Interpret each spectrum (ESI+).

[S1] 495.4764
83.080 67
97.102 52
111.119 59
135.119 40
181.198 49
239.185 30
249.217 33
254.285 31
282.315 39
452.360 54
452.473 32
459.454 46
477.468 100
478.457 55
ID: Neutral losses: H2O to 477.468, 2 H2O to 459.454, HNCO to 452.473. Low-mass fragments fit 135.119 C10H15+, 97.102 C7H13+. Eluted at 13.6 min.

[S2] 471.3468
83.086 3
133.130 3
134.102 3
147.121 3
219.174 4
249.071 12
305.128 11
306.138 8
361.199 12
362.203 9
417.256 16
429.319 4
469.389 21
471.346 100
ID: Ion formula probably C30H47O4+. Eluted at 11.7 min.

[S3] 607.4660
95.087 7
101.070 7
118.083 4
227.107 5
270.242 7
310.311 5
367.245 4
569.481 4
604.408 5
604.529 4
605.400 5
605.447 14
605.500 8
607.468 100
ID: Low-mass fragments fit 101.070 C4H9N2O+, 95.087 C7H11+. Eluted at 13.5 min.

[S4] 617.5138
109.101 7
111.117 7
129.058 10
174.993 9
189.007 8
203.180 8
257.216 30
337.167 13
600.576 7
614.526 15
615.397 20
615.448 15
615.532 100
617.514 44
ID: Ion formula probably C39H69O5+. This ion alone may not settle the call. Much of the strong signal is not assigned to this ion. Eluted at 12.7 min.

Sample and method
Organism or sample type: Mus musculus
MS platform: maXis
Preparation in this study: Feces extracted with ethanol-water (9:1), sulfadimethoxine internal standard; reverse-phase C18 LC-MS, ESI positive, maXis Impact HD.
Run details: method: reverse phase C18, ESI positive, maXis Impact HD; strain: C57Bl/6; treatment: high-fat diet; genotype: Rag1 knockout; time: 11 months; extract: ethanol-water (9:1); health: NASH, obese, no b or t cells; material: feces; antibiotics: none
Study: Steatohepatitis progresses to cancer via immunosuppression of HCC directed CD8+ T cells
